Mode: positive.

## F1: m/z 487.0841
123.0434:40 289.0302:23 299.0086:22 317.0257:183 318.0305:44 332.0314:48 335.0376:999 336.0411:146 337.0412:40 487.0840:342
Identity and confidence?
Ion formula probably C21H20NaO12+. Estimated probability 0.83. It comes off at 0.6 min.
Peaks: 123.0434: C7H7O2+ | 317.0257: C13H10NaO8+ loss of C8H10O4 | 487.0840: C21H20NaO12+ precursor

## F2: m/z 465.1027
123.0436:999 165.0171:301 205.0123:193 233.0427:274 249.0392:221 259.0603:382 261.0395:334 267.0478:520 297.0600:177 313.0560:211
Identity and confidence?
Ion formula probably C21H21O12+. Likely class: Flavonoids. Estimated probability 0.89. It comes off at 1.9 min.
Peaks: 123.0436: C7H7O2+ | 165.0171: C8H5O4+ | 233.0427: C12H9O5+ | 249.0392: C12H9O6+ | 259.0603: C14H11O5+ | 261.0395: C13H9O6+ | 267.0478: C12H11O7+ loss of C9H10O5 | 297.0600: C13H13O8+ loss of C8H8O4 | 313.0560: C13H13O9+ loss of C8H8O3

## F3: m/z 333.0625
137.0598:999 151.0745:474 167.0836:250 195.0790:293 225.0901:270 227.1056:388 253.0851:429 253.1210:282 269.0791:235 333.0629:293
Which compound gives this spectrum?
Ion formula probably C12H14N4NaO4S+. This ion alone may not settle the call. It comes off at 4.3 min.

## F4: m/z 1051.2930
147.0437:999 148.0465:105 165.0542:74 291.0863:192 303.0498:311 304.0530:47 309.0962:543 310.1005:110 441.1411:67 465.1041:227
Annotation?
Likely formula C47H54O27 ([M+H]+, ion C47H55O27+). Likely class: Flavonoids. Estimated probability 0.95. It comes off at 3.9 min.
Chance of each structure for C47H54O27 [M+H]+: Camelliquercetiside A, CC1OC(OCC2OC(Oc3c(-c4ccc(O)c(O)c4)oc4cc(O)cc(O)c4c3=O)C(OC(=O)C=Cc3ccc(O)cc3)C(OC3OCC(O)C(O)C3O)C2O)C(O)C(OC2OC(CO)C(O)C(O)C2O)C1O 0.11 | none of these 0.89
Peaks: 147.0437: C9H7O2+ | 165.0542: C9H9O3+ | 291.0863: C15H15O6+ | 303.0498: C15H11O7+ | 309.0962: C15H17O7+ | 441.1411: C13H29O16+ | 465.1041: C21H21O12+

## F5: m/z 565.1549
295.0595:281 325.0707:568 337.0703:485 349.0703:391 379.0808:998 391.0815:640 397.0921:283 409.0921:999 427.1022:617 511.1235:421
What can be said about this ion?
The ion is C26H29O14+. Likely class: Flavonoids. Estimated probability 1.00. It comes off at 3.5 min.
Peaks: 295.0595: C17H11O5+ | 325.0707: C18H13O6+ | 337.0703: C19H13O6+ | 397.0921: C21H17O8+ loss of C5H12O6 | 427.1022: C22H19O9+ loss of C4H10O5 | 511.1235: C26H23O11+ loss of 3 H2O

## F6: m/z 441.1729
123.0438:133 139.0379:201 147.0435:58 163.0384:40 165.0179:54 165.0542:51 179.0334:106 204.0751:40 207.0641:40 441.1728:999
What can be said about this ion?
Tentatively COc1cc(CCCO)ccc1OC(CO)COC1OC(CO)C(O)C(O)C1O or a related isomer (C19H30O10, [M+Na]+). Estimated probability 0.51. It comes off at 3.0 min.
Chance of each structure for C19H30O10 [M+Na]+: COc1cc(CCCO)ccc1OC(CO)COC1OC(CO)C(O)C(O)C1O 0.10 | none of these 0.90
Peaks: 123.0438: C7H7O2+ | 139.0379: C7H7O3+ | 147.0435: C9H7O2+ | 163.0384: C9H7O3+ | 165.0179: C8H5O4+ | 165.0542: C9H9O3+ | 179.0334: C9H7O4+ | 204.0751: C10H13NaO3+• | 207.0641: C11H11O4+ | 441.1728: C19H30NaO10+ precursor

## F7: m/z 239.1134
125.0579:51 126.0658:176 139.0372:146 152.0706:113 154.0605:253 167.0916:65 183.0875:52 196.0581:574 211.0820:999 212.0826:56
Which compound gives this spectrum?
Tentatively 8-Ethoxycaffeine, CCOc1nc2c(c(=O)n(C)c(=O)n2C)n1C (C10H14N4O3, [M+H]+). Likely class: Imidazopyrimidines. Estimated probability 0.69. It comes off at 4.3 min.
Chance of each structure for C10H14N4O3 [M+H]+: 8-Ethoxycaffeine, CCOc1nc2c(c(=O)n(C)c(=O)n2C)n1C 0.69 | none of these 0.31
Peaks: 126.0658: C5H8N3O+ loss of C5H7NO2 | 139.0372: C5H5N3O2+• | 152.0706: C8H10NO2+ loss of C2H5N3O | 154.0605: C6H8N3O2+ loss of C4H7NO | 167.0916: C7H11N4O+ loss of C3H4O2 | 183.0875: C7H11N4O2+ loss of C3H4O | 196.0581: C7H8N4O3+• | 211.0820: C8H11N4O3+ loss of C2H4

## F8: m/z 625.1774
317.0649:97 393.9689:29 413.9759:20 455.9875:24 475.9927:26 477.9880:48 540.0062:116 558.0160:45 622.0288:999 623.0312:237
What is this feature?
The ion is C28H33O16+. Much of the strong signal is not assigned to this ion. It comes off at 4.0 min.

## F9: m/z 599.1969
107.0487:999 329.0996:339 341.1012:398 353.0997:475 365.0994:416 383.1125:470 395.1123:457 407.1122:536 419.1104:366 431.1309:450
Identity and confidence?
[M+H]+ of C27H34O15, probably Phloretin + C-Hex, C-Hex, O=C(CCc1ccc(O)cc1)c1c(O)c(C2OC(CO)C(O)C(O)C2O)c(O)c(C2OC(CO)C(O)C(O)C2O)c1O. It comes off at 3.8 min.

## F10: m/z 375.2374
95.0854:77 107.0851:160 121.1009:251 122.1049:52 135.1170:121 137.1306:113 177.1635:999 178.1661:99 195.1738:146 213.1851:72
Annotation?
Tentatively Tsangane L 3-glucoside, CC1=C(CCC(C)O)C(C)(C)CC(OC2OC(CO)C(O)C(O)C2O)C1 or a related isomer (C19H34O7, [M+H]+). Likely class: Prenol lipids. Estimated probability 0.65. It comes off at 3.9 min.
Chance of each structure for C19H34O7 [M+H]+: Tsangane L 3-glucoside, CC1=C(CCC(C)O)C(C)(C)CC(OC2OC(CO)C(O)C(O)C2O)C1 0.34 | CC1=C(CCC(C)OC2OC(CO)C(O)C(O)C2O)C(C)(C)CC(O)C1 0.12 | none of these 0.54
Peaks: 95.0854: C7H11+ | 107.0851: C8H11+ | 121.1009: C9H13+ | 135.1170: C10H15+ | 177.1635: C13H21+ loss of C6H14O7 | 195.1738: C13H23O+ loss of C6H12O6 | 213.1851: C13H25O2+ loss of C6H10O5

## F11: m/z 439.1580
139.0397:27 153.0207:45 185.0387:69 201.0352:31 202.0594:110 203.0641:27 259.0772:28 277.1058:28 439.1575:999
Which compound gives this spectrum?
Likely formula C19H28O10 ([M+Na]+, ion C19H28NaO10+). This scan alone may not settle the call. Estimated probability 0.80. It comes off at 2.9 min.
Chance of each structure for C19H28O10 [M+Na]+: COc1cc(C=CCO)ccc1OC(CO)COC1OC(CO)C(O)C(O)C1O 0.23 | none of these 0.77
Peaks: 201.0352: C6H10NaO6+ | 202.0594: C10H11NaO3+• | 259.0772: C9H16NaO7+ loss of C10H12O3 | 277.1058: C15H17O5+ loss of C4H11NaO5 | 439.1575: C19H28NaO10+ precursor

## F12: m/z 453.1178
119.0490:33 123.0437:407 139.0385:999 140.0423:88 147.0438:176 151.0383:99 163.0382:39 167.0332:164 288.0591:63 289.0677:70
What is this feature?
Tentatively Epigallocatechin 3-O-p-coumarate, O=C(C=Cc1ccc(O)cc1)OC1Cc2c(O)cc(O)cc2OC1c1cc(O)c(O)c(O)c1 or a related isomer (C24H20O9, [M+H]+). Likely class: Flavonoids. Estimated probability 0.52. It comes off at 4.0 min.
Chance of each structure for C24H20O9 [M+H]+: Epigallocatechin 3-O-p-coumarate, O=C(C=Cc1ccc(O)cc1)OC1Cc2c(O)cc(O)cc2OC1c1cc(O)c(O)c(O)c1 0.38 | none of these 0.62
Peaks: 123.0437: C7H7O2+ | 139.0385: C7H7O3+ | 147.0438: C9H7O2+ | 151.0383: C8H7O3+ | 167.0332: C8H7O4+

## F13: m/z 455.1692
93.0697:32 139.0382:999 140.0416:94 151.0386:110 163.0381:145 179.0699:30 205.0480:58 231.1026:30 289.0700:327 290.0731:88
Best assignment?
Ion formula probably C25H27O8+. Estimated probability 0.76. It comes off at 4.4 min.
Peaks: 139.0382: C7H7O3+ | 151.0386: C8H7O3+ | 163.0381: C9H7O3+ | 205.0480: C11H9O4+ | 289.0700: C15H13O6+ loss of C10H14O2

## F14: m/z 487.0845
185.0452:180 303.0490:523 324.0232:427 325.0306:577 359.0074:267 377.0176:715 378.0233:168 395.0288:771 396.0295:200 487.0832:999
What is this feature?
The ion is C21H20NaO12+. It comes off at 3.8 min.

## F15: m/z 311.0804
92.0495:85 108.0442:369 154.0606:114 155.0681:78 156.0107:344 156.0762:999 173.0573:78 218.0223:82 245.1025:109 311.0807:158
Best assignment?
[M+H]+ of C12H14N4O4S, probably Sulfadimethoxine, COc1cc(NS(=O)(=O)c2ccc(N)cc2)nc(OC)n1. Likely class: Benzene and substituted derivatives. Estimated probability 0.79. It comes off at 4.3 min.
Chance of each structure for C12H14N4O4S [M+H]+: Sulfadimethoxine, COc1cc(NS(=O)(=O)c2ccc(N)cc2)nc(OC)n1 0.79 | sulphamoprine, COc1cc(OC)nc(NS(=O)(=O)c2ccc(N)cc2)n1 0.09 | Sulfadoxine, COc1ncnc(NS(=O)(=O)c2ccc(N)cc2)c1OC 0.05 | none of these 0.07
Peaks: 92.0495: C6H6N+ (*c1ccc(N)cc1) | 108.0442: C6H6NO+ | 154.0606: C6H8N3O2+ (*Nc1cc(OC)nc(OC)n1) | 156.0107: C6H6NO2S+ (*S(=O)(=O)c1ccc(N)cc1) | 156.0762: C6H10N3O2+ (*Nc1cc(OC)nc(OC)n1) | 218.0223: C6H8N3O4S+ (*S(=O)(=O)Nc1cc(OC)nc(OC)n1) | 245.1025: C12H13N4O2+ loss of H2O2S | 311.0807: C12H15N4O4S+ precursor

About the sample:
Source given for the study: food metagenome
Acquired on: maXis
Study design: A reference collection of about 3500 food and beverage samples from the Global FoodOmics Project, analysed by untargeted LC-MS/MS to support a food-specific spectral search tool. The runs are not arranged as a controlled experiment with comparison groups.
Extract: ethanol
Material: food and beverage
Method: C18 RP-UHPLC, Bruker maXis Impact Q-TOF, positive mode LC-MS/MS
Title: Global Foodomics dataset 3500
